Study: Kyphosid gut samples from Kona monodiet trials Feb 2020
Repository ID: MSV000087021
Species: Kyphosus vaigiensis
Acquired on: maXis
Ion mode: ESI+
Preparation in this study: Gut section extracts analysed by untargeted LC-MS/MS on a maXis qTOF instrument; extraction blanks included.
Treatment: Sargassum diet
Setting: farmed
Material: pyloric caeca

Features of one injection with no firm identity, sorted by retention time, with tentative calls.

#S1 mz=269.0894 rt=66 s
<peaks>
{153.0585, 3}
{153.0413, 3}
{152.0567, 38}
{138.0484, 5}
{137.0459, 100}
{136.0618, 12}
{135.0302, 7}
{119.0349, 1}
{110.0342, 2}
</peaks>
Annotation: Likely Inosine, O=c1nc[nH]c2c1ncn2C1OC(CO)C(O)C1O (C10H12N4O5, [M+H]+). Class: Purine nucleosides. Confidence 0.80.
Peak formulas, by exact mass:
  135.0302 C5H3N4O+ (piece *n1cnc2c(=O)nc[nH]c21)
  137.0459 C5H5N4O+ (piece *n1cnc2c(=O)nc[nH]c21)
Chance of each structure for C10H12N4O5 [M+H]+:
  0.80 Inosine, O=c1nc[nH]c2c1ncn2C1OC(CO)C(O)C1O
  0.04 Allopurinol riboside, OCC1OC(n2ncc3c(O)ncnc32)C(O)C1O
  0.16 none of these

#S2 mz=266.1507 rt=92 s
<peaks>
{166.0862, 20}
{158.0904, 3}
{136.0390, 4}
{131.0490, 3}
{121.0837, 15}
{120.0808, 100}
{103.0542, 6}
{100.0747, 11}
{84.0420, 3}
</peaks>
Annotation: Ranked ion formulas (unconfirmed): C13H20N3O3+ (78% of fragment height). Top candidate: [M+H]+ of C13H19N3O3. Assuming C13H20N3O3+: fragments: 166.0862 C9H12NO2+, 136.0390 C7H6NO2+, 120.0808 C8H10N+, 103.0542 C8H7+, 100.0747 C5H10NO+. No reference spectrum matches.

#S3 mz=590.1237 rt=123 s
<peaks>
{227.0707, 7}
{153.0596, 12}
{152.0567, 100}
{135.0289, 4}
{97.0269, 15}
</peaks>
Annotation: [M+H]+ of C19H24N7O13P; a weak lead is Nc1nc2c(ncn2C2OC(COP(=O)(O)OCC3OC(n4ccc(=O)[nH]c4=O)C(O)C3O)C(O)C2O)c(=O)[nH]1 or something close to it. Confidence 0.52.
Peak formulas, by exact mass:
  97.0269 C3H3N3O+•
  152.0567 C5H6N5O+
  227.0707 C14H11O3+
Chance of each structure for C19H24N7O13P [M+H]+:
  0.10 Nc1nc2c(ncn2C2OC(CO)C(OP(=O)(O)OCC3OC(n4ccc(=O)[nH]c4=O)C(O)C3O)C2O)c(=O)[nH]1
  0.06 N=c1nc(O)c2ncn(C3OC(COP(=O)(O)OC4C(O)C(CO)OC4n4ccc(O)nc4=O)C(O)C3O)c2[nH]1
  0.05 Nc1nc2c(ncn2C2OC(COP(=O)(O)OC3C(CO)OC(n4ccc(=O)[nH]c4=O)C3O)C(O)C2O)c(=O)[nH]1
  0.04 Nc1nc2c(ncn2C2OC(COP(=O)(O)OCC3OC(n4ccc(=O)[nH]c4=O)C(O)C3O)C(O)C2O)c(=O)[nH]1
  0.75 none of these

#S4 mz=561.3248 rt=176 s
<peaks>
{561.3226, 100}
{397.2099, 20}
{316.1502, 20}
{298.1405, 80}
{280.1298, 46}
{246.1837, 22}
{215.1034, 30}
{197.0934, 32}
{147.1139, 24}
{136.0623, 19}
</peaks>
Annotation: No formula scored well. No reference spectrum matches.

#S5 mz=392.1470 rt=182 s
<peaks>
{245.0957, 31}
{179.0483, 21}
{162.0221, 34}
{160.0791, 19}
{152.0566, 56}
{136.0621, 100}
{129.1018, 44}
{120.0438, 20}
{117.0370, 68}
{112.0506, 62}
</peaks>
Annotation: No formula scored well. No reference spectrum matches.

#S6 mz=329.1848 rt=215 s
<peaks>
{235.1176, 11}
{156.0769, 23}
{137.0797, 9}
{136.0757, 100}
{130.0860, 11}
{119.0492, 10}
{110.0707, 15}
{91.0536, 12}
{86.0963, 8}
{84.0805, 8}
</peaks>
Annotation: By mass alone: 136.0757 C8H10NO+, 110.0707 C5H8N3+, 91.0536 C7H7+, 86.0963 C5H12N+, 84.0805 C5H10N+. Possible markers: 136.0757 (tyrosine immonium), 110.0707 (histidine immonium). No formula scored well. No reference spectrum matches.

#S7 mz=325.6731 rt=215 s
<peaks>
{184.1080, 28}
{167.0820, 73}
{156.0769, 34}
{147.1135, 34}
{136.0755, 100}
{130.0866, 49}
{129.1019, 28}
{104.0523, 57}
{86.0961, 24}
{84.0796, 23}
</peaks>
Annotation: By mass alone: 86.0961 C5H12N+. Possible markers: 86.0961 (leucine or isoleucine immonium). No formula scored well. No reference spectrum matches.

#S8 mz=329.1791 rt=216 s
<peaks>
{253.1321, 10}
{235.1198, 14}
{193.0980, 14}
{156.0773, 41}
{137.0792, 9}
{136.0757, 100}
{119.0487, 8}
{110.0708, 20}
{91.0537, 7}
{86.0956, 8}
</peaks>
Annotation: By mass alone: 110.0708 C5H8N3+, 91.0537 C7H7+, 86.0956 C5H12N+. Possible markers: 110.0708 (histidine immonium). No formula scored well. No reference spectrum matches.

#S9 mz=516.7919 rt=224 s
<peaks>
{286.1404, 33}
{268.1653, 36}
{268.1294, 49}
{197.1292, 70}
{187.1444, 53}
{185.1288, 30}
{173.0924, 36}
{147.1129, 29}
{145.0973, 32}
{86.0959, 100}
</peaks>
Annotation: By mass alone: 147.1129 C6H15N2O2+, 145.0973 C6H13N2O2+, 86.0959 C5H12N+. Possible markers: 86.0959 (leucine or isoleucine immonium). No formula scored well. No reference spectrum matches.

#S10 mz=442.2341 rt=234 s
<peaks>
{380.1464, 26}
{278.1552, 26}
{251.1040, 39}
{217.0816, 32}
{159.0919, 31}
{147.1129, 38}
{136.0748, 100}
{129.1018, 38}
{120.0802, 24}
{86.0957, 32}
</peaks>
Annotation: By mass alone: 159.0919 C10H11N2+, 147.1129 C6H15N2O2+, 120.0802 C8H10N+, 86.0957 C5H12N+. Possible markers: 159.0919 (tryptophan immonium), 120.0802 (phenylalanine immonium). Ranked ion formulas (unconfirmed): C24H32N3O5+ (87% of fragment height). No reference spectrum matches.

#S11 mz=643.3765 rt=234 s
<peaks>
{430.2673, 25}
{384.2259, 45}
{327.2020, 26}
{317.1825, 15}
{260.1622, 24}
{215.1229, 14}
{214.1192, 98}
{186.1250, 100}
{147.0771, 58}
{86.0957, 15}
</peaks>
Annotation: By mass alone: 86.0957 C5H12N+. No formula scored well. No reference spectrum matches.

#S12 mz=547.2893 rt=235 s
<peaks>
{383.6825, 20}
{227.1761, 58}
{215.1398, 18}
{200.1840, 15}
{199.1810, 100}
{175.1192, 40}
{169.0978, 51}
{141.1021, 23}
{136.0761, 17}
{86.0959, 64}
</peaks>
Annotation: By mass alone: 141.1021 C7H13N2O+, 136.0761 C8H10NO+, 86.0959 C5H12N+. Possible markers: 136.0761 (tyrosine immonium), 86.0959 (leucine or isoleucine immonium). No formula scored well. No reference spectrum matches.

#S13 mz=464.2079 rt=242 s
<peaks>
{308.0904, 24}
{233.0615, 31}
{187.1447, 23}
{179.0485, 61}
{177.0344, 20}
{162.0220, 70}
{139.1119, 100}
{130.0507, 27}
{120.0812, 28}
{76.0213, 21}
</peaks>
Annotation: [M+H]+ of C19H33N3O8S; probably 4-hydroxynonenal glutathione, CCCCCC(O)C(CC=O)SCC(NC(=O)CCC(N)C(=O)O)C(=O)NCC(=O)O or a near isomer. Class: Carboxylic acids and derivatives. Confidence 0.86.
Peak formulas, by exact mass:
  76.0213 C2H6NS+
  120.0812 C8H10N+
  130.0507 C5H8NO3+
  139.1119 C9H15O+
  162.0220 C5H8NO3S+
  187.1447 C9H19N2O2+
  233.0615 C11H11N3OS+•
  308.0904 C10H18N3O6S+
Chance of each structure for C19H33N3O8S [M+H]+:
  0.30 GSHNA, CCCCCC1OC(O)CC1SCC(NC(=O)CCC(N)C(=O)O)C(=O)NCC(=O)O
  0.22 4-hydroxynonenal glutathione, CCCCCC(O)C(CC=O)SCC(NC(=O)CCC(N)C(=O)O)C(=O)NCC(=O)O
  0.03 CCCCCC(O)CC=C(O)NC(CCC(=O)NC(CS)C(=O)NCC(=O)O)C(=O)O
  0.45 none of these

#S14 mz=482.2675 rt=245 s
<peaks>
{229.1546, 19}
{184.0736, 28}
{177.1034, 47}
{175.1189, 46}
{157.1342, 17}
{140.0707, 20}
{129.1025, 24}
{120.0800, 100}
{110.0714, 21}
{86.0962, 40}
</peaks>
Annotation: By mass alone: 157.1342 C8H17N2O+, 140.0707 C7H10NO2+, 129.1025 C6H13N2O+, 120.0800 C8H10N+, 86.0962 C5H12N+. Possible markers: 120.0800 (phenylalanine immonium). No formula scored well. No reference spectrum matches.

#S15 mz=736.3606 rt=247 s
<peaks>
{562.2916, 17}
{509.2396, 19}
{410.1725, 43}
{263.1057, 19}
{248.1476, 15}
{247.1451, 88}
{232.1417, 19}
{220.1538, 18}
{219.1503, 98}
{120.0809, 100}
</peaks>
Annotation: By mass alone: 120.0809 C8H10N+. Possible markers: 120.0809 (phenylalanine immonium). No formula scored well. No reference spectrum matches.
